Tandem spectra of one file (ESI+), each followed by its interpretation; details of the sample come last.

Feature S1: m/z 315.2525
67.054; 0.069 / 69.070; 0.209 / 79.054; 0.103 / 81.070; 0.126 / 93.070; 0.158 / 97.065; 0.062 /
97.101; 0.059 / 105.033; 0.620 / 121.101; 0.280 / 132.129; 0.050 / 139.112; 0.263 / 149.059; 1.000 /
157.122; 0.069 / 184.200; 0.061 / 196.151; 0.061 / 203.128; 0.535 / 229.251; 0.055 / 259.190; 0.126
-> [M+H]+ of C18H34O4, probably Dibutyl sebacate, CCCCOC(=O)CCCCCCCCC(=O)OCCCC. Class: Fatty Acyls. Retention 410 s.
Peak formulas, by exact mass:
  67.054 = C5H7+
  69.070 = C5H9+
  79.054 = C6H7+
  81.070 = C6H9+
  93.070 = C7H9+
  97.065 = C6H9O+
  97.101 = C7H13+
  105.033 = C7H5O+
  121.101 = C9H13+
  139.112 = C9H15O+
  157.122 = C9H17O2+
  203.128 = C10H19O4+
  259.190 = C14H27O4+
Chance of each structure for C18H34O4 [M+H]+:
  Dibutyl sebacate, CCCCOC(=O)CCCCCCCCC(=O)OCCCC, p=85%
  1-O-butyl 10-O-(2-methylpropyl) decanedioate, CCCCOC(=O)CCCCCCCCC(=O)OCC(C)C, p=4%
  not listed, p=11%

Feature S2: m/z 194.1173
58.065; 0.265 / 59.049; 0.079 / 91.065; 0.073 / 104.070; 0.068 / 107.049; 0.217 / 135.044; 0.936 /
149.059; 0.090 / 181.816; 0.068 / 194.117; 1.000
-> [M]+ of C11H16NO2; best candidate, uncertain: (4-carboxyphenyl)methyl-trimethylazanium, C[N+](C)(C)Cc1ccc(C(=O)O)cc1. Retention 410 s.
Peak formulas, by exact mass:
  58.065 = C3H8N+
  59.049 = C3H7O+
  104.070 = C4H10NO2+
  107.049 = C7H7O+
  135.044 = C8H7O2+
  149.059 = C9H9O2+
  194.117 = C11H16NO2+ precursor
Chance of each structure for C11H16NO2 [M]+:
  (4-carboxyphenyl)methyl-trimethylazanium, C[N+](C)(C)Cc1ccc(C(=O)O)cc1, p=56%
  (3-carboxyphenyl)methyl-trimethylazanium, C[N+](C)(C)Cc1cccc(C(=O)O)c1, p=6%
  not listed, p=38%

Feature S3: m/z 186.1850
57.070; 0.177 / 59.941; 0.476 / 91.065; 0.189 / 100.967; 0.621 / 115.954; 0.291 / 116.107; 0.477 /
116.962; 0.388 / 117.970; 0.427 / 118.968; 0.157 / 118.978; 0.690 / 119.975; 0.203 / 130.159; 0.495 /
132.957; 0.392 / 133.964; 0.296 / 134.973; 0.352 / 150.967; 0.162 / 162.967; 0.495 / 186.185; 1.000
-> C11H24NO+; most likely C11H23NO as [M+H]+. No structure assigned. Retention 410 s.

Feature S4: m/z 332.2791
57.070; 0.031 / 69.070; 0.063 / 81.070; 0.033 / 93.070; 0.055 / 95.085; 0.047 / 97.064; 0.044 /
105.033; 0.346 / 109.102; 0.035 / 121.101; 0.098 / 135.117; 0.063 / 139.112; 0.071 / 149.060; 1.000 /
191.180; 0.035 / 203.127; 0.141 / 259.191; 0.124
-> Composition C18H38NO4+; not identified further. Retention 410 s.

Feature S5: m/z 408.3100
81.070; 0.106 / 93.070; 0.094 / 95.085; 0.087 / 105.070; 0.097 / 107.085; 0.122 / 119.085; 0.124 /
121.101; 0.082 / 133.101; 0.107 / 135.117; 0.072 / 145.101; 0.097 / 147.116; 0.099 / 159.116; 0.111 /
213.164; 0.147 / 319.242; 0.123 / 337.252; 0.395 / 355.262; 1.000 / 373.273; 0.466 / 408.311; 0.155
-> [M+NH4]+ of C24H38O4; a weak lead is 7alpha-hydroxy-3-oxo-5beta-cholan-24-oate, CC(CCC(=O)O)C1CCC2C3C(O)CC4CC(=O)CCC4(C)C3CCC12C or something close to it. Class: Steroids and steroid derivatives. Retention 413 s.
Peak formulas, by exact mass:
  81.070 = C6H9+
  93.070 = C7H9+
  95.085 = C7H11+
  105.070 = C8H9+
  107.085 = C8H11+
  119.085 = C9H11+
  121.101 = C9H13+
  133.101 = C10H13+
  135.117 = C10H15+
  145.101 = C11H13+
  147.116 = C11H15+
  159.116 = C12H15+
  213.164 = C16H21+
  319.242 = C24H31+
  337.252 = C24H33O+
  355.262 = C24H35O2+
  373.273 = C24H37O3+
  408.311 = C24H42NO4+ precursor
Chance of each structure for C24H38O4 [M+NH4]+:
  Apocholic acid, CC(CCC(=O)O)C1CCC2=C3CCC4CC(O)CCC4(C)C3CC(O)C21C, p=30%
  7alpha-hydroxy-3-oxo-5beta-cholan-24-oate, CC(CCC(=O)O)C1CCC2C3C(O)CC4CC(=O)CCC4(C)C3CCC12C, p=12%
  not listed, p=58%

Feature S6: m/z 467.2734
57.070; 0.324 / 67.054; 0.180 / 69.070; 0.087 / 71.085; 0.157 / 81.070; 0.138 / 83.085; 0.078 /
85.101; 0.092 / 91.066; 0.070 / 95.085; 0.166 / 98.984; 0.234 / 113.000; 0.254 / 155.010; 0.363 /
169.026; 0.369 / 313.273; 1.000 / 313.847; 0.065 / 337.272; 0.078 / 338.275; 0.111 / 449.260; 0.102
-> Formula candidates: C22H40N2NaO7+ (score 0.09, explains 87%). Low-mass fragments fit 95.085 C7H11+, 85.101 C6H13+, 83.085 C6H11+, 81.070 C6H9+, 71.085 C5H11+, 69.070 C5H9+, 67.054 C5H7+, 57.070 C4H9+. Retention 414 s.

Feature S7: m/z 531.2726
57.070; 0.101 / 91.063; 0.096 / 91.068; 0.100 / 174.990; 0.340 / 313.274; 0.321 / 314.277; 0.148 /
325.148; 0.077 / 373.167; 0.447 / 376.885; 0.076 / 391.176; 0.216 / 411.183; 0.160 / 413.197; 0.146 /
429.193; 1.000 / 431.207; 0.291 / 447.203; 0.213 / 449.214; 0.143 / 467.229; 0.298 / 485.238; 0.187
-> Low-mass fragments fit 57.070 C4H9+. Retention 415 s.

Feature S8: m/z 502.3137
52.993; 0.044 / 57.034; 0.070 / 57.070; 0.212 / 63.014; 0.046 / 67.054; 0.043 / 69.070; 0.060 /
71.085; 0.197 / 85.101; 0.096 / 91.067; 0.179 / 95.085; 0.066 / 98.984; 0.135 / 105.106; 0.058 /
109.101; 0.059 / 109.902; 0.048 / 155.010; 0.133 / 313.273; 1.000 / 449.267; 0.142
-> Probably LPG 16:0, C22H45O9P, as [M+NH4]+. Retention 423 s.
Peak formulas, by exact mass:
  57.034 = C3H5O+
  57.070 = C4H9+
  67.054 = C5H7+
  69.070 = C5H9+
  71.085 = C5H11+
  85.101 = C6H13+
  95.085 = C7H11+
  98.984 = H4O4P+
  109.101 = C8H13+
  155.010 = C3H8O5P+
  313.273 = C19H37O3+
  449.267 = C22H42O7P+

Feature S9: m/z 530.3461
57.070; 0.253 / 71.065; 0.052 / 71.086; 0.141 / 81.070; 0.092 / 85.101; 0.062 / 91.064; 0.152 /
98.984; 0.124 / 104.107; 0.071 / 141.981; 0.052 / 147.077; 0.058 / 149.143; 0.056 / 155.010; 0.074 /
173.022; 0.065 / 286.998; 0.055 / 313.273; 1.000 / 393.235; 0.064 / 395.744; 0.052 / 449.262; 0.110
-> Probably LPG 18:0, C24H49O9P, as [M+NH4]+. Retention 424 s.
Peak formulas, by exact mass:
  57.070 = C4H9+
  71.086 = C5H11+
  81.070 = C6H9+
  85.101 = C6H13+
  98.984 = H4O4P+
  155.010 = C3H8O5P+
  173.022 = C3H10O6P+
  313.273 = C19H37O3+

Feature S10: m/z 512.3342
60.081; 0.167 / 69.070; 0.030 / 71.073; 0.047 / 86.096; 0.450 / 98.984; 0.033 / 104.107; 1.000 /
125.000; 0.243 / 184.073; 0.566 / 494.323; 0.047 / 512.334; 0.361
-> A weak lead: LPC 16:0;O, C24H50NO8P, [M+H]+. Retention 425 s.
Peak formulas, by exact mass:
  60.081 = C3H10N+
  86.096 = C5H12N+
  104.107 = C5H14NO+
  125.000 = C2H6O4P+
  184.073 = C5H15NO4P+
  494.323 = C24H49NO7P+
  512.334 = C24H51NO8P+ precursor

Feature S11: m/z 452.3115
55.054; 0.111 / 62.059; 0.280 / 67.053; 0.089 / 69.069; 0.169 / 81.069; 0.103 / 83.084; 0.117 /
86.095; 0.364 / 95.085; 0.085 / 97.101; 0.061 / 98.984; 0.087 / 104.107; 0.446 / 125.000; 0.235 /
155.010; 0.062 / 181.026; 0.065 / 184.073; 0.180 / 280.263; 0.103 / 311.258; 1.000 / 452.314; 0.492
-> A weak lead: LPC O-14:1, C22H46NO6P, [M+H]+. Retention 427 s.
Peak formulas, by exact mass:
  55.054 = C4H7+
  62.059 = C2H8NO+
  67.053 = C5H7+
  69.069 = C5H9+
  81.069 = C6H9+
  83.084 = C6H11+
  86.095 = C5H12N+
  95.085 = C7H11+
  97.101 = C7H13+
  98.984 = H4O4P+
  104.107 = C5H14NO+
  125.000 = C2H6O4P+
  155.010 = C3H8O5P+
  181.026 = C5H10O5P+
  184.073 = C5H15NO4P+
  280.263 = C18H34NO+
  311.258 = C19H35O3+
  452.314 = C22H47NO6P+ precursor

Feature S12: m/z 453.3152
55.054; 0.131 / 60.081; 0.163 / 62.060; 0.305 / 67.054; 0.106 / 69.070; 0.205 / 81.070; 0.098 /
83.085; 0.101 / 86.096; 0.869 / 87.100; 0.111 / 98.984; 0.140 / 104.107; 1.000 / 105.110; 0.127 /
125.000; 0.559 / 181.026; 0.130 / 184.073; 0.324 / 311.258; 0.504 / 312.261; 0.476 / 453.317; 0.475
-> A weak lead: LPC O-14:1, C22H46NO6P, [M+H]+. The selected precursor is its M+1 isotope peak. Retention 427 s.

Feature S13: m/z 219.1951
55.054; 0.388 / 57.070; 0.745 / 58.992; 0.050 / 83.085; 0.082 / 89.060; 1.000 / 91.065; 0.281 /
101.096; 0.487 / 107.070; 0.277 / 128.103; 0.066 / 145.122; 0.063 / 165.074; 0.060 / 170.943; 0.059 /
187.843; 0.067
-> [M+H]+ of C12H26O3, probably 1-[2-(2-butoxyethoxy)ethoxy]butane, CCCCOCCOCCOCCCC. Retention 428 s.
Peak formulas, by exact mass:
  55.054 = C4H7+
  57.070 = C4H9+
  83.085 = C6H11+
  101.096 = C6H13O+
  107.070 = C4H11O3+
  145.122 = C8H17O2+
Chance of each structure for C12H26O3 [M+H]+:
  1-[2-(2-butoxyethoxy)ethoxy]butane, CCCCOCCOCCOCCCC, p=71%
  not listed, p=29%

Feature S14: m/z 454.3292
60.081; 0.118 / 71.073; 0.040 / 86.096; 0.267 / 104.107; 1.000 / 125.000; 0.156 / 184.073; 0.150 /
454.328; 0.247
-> Probably LPC O-14:0, C22H48NO6P, as [M+H]+. Retention 428 s.
Peak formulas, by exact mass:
  60.081 = C3H10N+
  86.096 = C5H12N+
  104.107 = C5H14NO+
  125.000 = C2H6O4P+
  184.073 = C5H15NO4P+
  454.328 = C22H49NO6P+ precursor

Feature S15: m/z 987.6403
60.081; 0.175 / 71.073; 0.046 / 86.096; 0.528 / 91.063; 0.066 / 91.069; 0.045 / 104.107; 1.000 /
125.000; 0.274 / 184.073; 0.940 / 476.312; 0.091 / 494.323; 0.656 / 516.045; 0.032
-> Ion formula probably C48H97N2O14P2+. Class: Glycerophospholipids. Retention 429 s.
Peak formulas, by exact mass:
  60.081 = C3H10N+
  86.096 = C5H12N+
  104.107 = C5H14NO+
  125.000 = C2H6O4P+
  184.073 = C5H15NO4P+
  476.312 = C24H47NO6P+
  494.323 = C24H49NO7P+

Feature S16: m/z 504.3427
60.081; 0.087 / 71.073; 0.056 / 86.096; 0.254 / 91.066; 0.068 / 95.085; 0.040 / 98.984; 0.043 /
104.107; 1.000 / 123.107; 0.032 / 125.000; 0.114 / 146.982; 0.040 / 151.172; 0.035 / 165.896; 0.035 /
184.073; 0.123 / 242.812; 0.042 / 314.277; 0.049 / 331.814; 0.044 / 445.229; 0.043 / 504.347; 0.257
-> C26H51NO6P+; most likely C26H50NO6P as [M+H]+. No structure assigned. Class: Glycerophospholipids. Retention 430 s.
Peak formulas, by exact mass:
  60.081 = C3H10N+
  86.096 = C5H12N+
  95.085 = C7H11+
  98.984 = H4O4P+
  104.107 = C5H14NO+
  125.000 = C2H6O4P+
  184.073 = C5H15NO4P+
  504.347 = C26H51NO6P+ precursor

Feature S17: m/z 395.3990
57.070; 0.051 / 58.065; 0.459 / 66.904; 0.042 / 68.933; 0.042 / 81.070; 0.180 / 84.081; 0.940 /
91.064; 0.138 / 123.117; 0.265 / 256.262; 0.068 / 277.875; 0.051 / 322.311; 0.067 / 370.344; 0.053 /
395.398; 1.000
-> Likely N-(2,2,6,6-tetramethylpiperidin-4-yl)hexadecanamide, CCCCCCCCCCCCCCCC(=O)NC1CC(C)(C)NC(C)(C)C1 or a close isomer (C25H50N2O, [M+H]+). Class: Fatty Acyls. Retention 432 s.
Peak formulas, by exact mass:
  57.070 = C4H9+
  58.065 = C3H8N+
  81.070 = C6H9+
  84.081 = C5H10N+
  123.117 = C9H15+
  256.262 = C16H34NO+
  322.311 = C21H40NO+
  395.398 = C25H51N2O+ precursor
Chance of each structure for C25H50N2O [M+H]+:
  N-(2,2,6,6-tetramethylpiperidin-4-yl)hexadecanamide, CCCCCCCCCCCCCCCC(=O)NC1CC(C)(C)NC(C)(C)C1, p=70%
  not listed, p=30%

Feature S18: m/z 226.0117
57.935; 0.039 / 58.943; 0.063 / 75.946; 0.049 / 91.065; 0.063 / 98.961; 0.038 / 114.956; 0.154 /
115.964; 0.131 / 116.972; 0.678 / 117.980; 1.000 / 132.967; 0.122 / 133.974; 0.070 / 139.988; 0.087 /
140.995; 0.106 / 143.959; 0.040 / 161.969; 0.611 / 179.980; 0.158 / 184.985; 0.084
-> Reads as inorganic or metal-containing ion. Retention 432 s.

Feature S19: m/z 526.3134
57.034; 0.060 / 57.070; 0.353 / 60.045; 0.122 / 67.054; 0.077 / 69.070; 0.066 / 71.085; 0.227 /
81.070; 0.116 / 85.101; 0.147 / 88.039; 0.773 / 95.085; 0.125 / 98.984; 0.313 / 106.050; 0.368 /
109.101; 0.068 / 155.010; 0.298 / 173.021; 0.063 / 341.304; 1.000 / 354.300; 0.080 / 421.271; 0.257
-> A weak lead: LPS 18:0, C24H48NO9P, [M+H]+. Retention 434 s.
Peak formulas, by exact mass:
  57.034 = C3H5O+
  57.070 = C4H9+
  60.045 = C2H6NO+
  67.054 = C5H7+
  69.070 = C5H9+
  71.085 = C5H11+
  81.070 = C6H9+
  85.101 = C6H13+
  88.039 = C3H6NO2+
  95.085 = C7H11+
  98.984 = H4O4P+
  106.050 = C3H8NO3+
  109.101 = C8H13+
  155.010 = C3H8O5P+
  173.021 = C3H10O6P+
  341.304 = C21H41O3+
  354.300 = C21H40NO3+
  421.271 = C21H42O6P+

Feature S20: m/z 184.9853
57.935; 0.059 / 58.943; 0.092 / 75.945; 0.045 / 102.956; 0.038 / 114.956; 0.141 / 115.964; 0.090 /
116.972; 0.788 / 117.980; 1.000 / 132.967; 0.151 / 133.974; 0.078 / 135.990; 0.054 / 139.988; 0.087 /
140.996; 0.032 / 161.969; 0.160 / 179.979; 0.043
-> Reads as inorganic or metal-containing ion. Retention 435 s.

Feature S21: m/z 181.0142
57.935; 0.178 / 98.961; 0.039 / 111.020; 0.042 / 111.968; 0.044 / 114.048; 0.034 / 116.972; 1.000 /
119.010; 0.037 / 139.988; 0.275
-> Reads as inorganic or metal-containing ion. Retention 436 s.

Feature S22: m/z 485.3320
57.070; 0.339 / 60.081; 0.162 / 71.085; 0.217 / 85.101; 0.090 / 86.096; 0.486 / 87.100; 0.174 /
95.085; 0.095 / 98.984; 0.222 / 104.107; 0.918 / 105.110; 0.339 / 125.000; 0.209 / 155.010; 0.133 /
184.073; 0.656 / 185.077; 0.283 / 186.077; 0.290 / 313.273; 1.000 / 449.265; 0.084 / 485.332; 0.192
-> Low-mass fragments fit 104.107 C5H14NO+, 95.085 C7H11+, 86.096 C5H12N+, 85.101 C6H13+, 71.085 C5H11+, 60.081 C3H10N+, 57.070 C4H9+. Often a marker: 104.107 (choline); isomers are possible. Retention 437 s.

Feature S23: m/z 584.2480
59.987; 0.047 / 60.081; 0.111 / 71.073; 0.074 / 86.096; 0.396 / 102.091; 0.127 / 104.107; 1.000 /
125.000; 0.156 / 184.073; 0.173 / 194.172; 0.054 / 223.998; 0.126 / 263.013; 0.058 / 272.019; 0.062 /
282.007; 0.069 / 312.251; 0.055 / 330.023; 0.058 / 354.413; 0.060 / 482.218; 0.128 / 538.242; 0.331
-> Formula candidates: C29H39NNaO10+ (score 0.10, explains 87%). Mass differences fit CH2O2 to 538.242. Low-mass fragments fit 104.107 C5H14NO+, 102.091 C5H12NO+, 86.096 C5H12N+, 60.081 C3H10N+. Often a marker: 104.107 (choline); isomers are possible. Retention 437 s.

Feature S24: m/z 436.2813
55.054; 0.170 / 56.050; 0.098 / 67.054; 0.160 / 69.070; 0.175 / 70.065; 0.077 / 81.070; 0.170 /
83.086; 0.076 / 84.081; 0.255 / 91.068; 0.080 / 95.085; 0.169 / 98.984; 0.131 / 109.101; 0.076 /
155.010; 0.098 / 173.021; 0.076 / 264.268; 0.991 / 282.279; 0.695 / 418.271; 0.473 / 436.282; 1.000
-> Probably LPE O-16:2, C21H42NO6P, as [M+H]+. Retention 438 s.
Peak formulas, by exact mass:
  55.054 = C4H7+
  56.050 = C3H6N+
  67.054 = C5H7+
  69.070 = C5H9+
  70.065 = C4H8N+
  81.070 = C6H9+
  83.086 = C6H11+
  84.081 = C5H10N+
  95.085 = C7H11+
  98.984 = H4O4P+
  109.101 = C8H13+
  155.010 = C3H8O5P+
  173.021 = C3H10O6P+
  264.268 = C18H34N+
  282.279 = C18H36NO+
  418.271 = C21H41NO5P+
  436.282 = C21H43NO6P+ precursor

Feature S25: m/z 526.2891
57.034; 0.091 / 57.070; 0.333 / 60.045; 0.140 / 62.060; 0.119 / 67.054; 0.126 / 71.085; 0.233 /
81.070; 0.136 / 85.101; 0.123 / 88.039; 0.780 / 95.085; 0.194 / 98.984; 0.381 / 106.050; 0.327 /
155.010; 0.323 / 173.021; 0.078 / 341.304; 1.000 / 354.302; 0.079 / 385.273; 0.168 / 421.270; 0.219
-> Low-mass fragments fit 106.050 C3H8NO3+, 95.085 C7H11+, 88.039 C3H6NO2+, 85.101 C6H13+, 81.070 C6H9+, 71.085 C5H11+, 67.054 C5H7+, 62.060 C2H8NO+, 60.045 C2H6NO+, 57.070 C4H9+, 57.034 C3H5O+. Retention 438 s.

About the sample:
Organism or sample type: Mus musculus
Acquired on: Q Exactive
Material: cecum
Genotype: wild type
Extract: 70% methanol
Project: BAAT knockout mouse metabolome
Keywords: Mouse, bile acid, BAAT
